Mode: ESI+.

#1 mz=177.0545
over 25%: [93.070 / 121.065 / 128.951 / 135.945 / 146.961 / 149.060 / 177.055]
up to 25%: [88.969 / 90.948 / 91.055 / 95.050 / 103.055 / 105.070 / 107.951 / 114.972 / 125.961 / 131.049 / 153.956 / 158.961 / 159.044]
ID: Best ion formula, uncertain: C10H9O3+. Observed at 0.4 min.

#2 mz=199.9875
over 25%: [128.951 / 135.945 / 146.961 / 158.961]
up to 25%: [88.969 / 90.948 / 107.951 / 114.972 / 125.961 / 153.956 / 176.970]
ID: Reads as inorganic or metal-containing ion. Observed at 0.4 min.

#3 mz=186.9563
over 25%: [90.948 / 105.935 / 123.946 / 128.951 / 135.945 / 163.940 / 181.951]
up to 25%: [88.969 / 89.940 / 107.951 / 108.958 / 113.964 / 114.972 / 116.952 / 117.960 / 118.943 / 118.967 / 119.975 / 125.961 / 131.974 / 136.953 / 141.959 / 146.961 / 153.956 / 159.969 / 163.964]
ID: Reads as inorganic or metal-containing ion. Observed at 0.4 min.

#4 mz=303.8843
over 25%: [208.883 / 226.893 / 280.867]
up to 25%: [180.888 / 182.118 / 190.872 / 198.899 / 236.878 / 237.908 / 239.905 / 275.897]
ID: Reads as inorganic or metal-containing ion. Observed at 0.4 min.

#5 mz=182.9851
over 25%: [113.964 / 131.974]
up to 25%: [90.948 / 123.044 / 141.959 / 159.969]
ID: Reads as inorganic or metal-containing ion. Observed at 0.4 min.

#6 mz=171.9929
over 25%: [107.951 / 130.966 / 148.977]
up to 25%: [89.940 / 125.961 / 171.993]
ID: Reads as inorganic or metal-containing ion. Observed at 0.4 min.

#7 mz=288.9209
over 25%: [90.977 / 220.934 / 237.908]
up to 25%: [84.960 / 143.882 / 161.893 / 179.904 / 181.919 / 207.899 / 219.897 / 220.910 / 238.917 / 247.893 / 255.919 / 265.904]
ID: Reads as inorganic or metal-containing ion. Observed at 0.4 min.

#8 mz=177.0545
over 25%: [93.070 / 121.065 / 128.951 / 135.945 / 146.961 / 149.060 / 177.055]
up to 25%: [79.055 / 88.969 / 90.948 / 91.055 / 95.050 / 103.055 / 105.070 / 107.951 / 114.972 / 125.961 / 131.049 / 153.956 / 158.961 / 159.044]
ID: Best ion formula, uncertain: C10H9O3+. Observed at 0.5 min.

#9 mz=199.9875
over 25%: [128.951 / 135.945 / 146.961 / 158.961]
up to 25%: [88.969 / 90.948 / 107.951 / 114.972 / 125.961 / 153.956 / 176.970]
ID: Reads as inorganic or metal-containing ion. Observed at 0.5 min.

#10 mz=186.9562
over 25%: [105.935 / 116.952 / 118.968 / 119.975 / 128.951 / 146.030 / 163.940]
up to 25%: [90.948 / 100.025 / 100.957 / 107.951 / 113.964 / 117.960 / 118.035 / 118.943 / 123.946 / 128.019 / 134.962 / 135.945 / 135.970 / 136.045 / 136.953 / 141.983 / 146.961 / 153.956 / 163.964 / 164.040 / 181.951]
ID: Reads as inorganic or metal-containing ion. A better scan would help confirm this. Observed at 0.5 min.

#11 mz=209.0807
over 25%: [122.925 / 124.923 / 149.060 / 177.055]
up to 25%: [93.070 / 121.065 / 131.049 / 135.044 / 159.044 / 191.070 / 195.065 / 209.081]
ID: Ion formula C11H13O4+; adduct and structure open. Much of the strong signal is not assigned to this ion. Observed at 0.5 min.

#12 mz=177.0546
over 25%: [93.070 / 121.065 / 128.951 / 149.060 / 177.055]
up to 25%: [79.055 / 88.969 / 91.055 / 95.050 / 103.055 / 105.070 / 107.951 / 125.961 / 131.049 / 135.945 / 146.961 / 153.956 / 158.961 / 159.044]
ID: Best ion formula, uncertain: C10H9O3+. Observed at 0.8 min.
Fragment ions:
- m/z 177.055 C10H9O3+ precursor
- m/z 159.044 C10H7O2+ (loss of H2O)
- m/z 149.060 C9H9O2+ (loss of CO)
- m/z 121.065 C8H9O+ (loss of C2O2)
- m/z 105.070 C8H9+ (loss of C2O3)
- m/z 103.055 C8H7+ (loss of C2H2O3)
- m/z 95.050 C6H7O+ (loss of C4H2O2)
- m/z 93.070 C7H9+ (loss of C3O3)
- m/z 91.055 C7H7+ (loss of C3H2O3)

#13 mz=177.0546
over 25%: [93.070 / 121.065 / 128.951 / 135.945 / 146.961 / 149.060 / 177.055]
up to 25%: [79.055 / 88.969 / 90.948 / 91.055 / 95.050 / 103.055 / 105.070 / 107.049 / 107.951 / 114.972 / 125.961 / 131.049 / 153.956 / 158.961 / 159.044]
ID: Best ion formula, uncertain: C10H9O3+. Observed at 0.9 min.
Fragment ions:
- m/z 177.055 C10H9O3+ precursor
- m/z 159.044 C10H7O2+ (loss of H2O)
- m/z 149.060 C9H9O2+ (loss of CO)
- m/z 131.049 C9H7O+ (loss of CH2O2)
- m/z 121.065 C8H9O+ (loss of C2O2)
- m/z 105.070 C8H9+ (loss of C2O3)
- m/z 103.055 C8H7+ (loss of C2H2O3)
- m/z 95.050 C6H7O+ (loss of C4H2O2)
- m/z 93.070 C7H9+ (loss of C3O3)
- m/z 91.055 C7H7+ (loss of C3H2O3)

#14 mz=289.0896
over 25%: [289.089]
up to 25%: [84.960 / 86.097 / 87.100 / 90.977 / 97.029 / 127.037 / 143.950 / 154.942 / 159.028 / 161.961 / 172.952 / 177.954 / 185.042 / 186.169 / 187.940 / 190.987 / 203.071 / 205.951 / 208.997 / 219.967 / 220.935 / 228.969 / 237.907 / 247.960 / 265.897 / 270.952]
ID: Neutral losses: C6H10O5 to 127.037. Low-mass fragments fit 97.029 C5H5O2+, 86.097 C5H12N+. No formula scored well. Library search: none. Observed at 1.0 min.

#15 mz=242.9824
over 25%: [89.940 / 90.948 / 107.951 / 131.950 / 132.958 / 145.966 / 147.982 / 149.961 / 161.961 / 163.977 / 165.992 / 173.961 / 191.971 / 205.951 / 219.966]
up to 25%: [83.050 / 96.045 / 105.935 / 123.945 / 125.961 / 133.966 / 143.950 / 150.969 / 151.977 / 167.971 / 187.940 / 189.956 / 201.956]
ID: Reads as inorganic or metal-containing ion. Observed at 1.0 min.

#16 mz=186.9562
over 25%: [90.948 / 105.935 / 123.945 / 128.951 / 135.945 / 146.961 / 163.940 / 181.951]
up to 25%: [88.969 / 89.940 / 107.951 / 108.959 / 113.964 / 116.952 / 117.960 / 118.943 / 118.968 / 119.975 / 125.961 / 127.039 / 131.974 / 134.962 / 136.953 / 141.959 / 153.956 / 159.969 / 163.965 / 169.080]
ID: Reads as inorganic or metal-containing ion. Observed at 1.0 min.

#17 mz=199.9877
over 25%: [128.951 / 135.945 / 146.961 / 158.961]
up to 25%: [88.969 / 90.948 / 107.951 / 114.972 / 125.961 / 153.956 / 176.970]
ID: Reads as inorganic or metal-containing ion. Observed at 1.0 min.

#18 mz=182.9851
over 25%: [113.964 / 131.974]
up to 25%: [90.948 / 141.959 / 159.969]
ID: Reads as inorganic or metal-containing ion. Observed at 1.0 min.

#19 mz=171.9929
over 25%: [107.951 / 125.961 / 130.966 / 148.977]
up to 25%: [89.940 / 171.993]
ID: Reads as inorganic or metal-containing ion. Observed at 1.0 min.

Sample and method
Species: Stachytarpheta cayennensis
Instrument: Q Exactive
Material: plant
Method: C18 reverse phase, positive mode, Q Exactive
Latitude and longitude as deposited: 21.63 N, 158.05 W
Extract: methanol-water (4:1)
Dataset: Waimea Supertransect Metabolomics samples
